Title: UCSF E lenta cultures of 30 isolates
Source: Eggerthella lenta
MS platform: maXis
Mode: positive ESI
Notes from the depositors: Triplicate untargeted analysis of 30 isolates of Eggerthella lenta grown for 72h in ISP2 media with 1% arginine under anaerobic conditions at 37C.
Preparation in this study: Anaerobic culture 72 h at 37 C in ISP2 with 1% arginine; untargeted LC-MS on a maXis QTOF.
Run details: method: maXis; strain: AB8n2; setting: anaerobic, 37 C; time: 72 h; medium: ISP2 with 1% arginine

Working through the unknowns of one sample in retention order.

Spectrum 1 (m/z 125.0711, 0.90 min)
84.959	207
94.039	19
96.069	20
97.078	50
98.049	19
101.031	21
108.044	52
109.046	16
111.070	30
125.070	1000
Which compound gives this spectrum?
Composition C6H9N2O+; not identified further. A better scan would help confirm this.

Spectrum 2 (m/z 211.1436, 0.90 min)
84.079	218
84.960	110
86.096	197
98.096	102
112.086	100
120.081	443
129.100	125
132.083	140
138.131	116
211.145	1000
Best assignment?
Tentative composition C11H19N2O2+. A better scan would help confirm this.

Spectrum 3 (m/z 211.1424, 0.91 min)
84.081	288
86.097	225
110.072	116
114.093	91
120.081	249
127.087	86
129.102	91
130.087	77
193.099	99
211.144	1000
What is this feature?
Fragments with one fitting formula: 130.087 C6H12NO2+, 86.097 C5H12N+, 84.081 C5H10N+.

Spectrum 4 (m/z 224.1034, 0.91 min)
84.081	344 (C5H10N+)
86.097	229
120.082	203 (C8H10N+)
129.103	125
178.098	1000 (C9H12N3O+ (CH2O2 lost))
191.000	251
207.035	479
208.034	122
209.014	202
224.104	611 (precursor)
Identity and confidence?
C10H14N3O3+; most likely C10H13N3O3 as [M+H]+. No structure assigned.
Chance of each structure for C10H13N3O3 [M+H]+: 2-(but-2-enoylamino)-3-(1H-imidazol-5-yl)propanoic acid, CC=CC(=O)NC(Cc1cnc[nH]1)C(=O)O (in silico) (15%); C=C(C)C(=O)NC(Cc1cnc[nH]1)C(=O)O (4%); something else (81%)

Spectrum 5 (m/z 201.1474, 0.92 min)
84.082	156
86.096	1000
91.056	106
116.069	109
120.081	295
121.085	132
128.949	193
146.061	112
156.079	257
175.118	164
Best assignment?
No confident match or formula.

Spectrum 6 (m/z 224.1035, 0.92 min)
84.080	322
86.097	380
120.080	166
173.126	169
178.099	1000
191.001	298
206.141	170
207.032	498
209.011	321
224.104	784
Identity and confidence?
C10H14N3O3+; most likely C10H13N3O3 as [M+H]+. No structure assigned.

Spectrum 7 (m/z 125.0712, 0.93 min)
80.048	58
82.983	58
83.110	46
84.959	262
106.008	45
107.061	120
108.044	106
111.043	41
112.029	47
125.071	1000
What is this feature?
Composition C6H9N2O+; not identified further. A better scan would help confirm this.

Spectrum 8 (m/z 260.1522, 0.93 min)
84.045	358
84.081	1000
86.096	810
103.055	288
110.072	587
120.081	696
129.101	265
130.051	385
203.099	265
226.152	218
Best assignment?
Fragments with one fitting formula: 130.051 C5H8NO3+, 86.096 C5H12N+, 84.081 C5H10N+, 84.045 C4H6NO+.
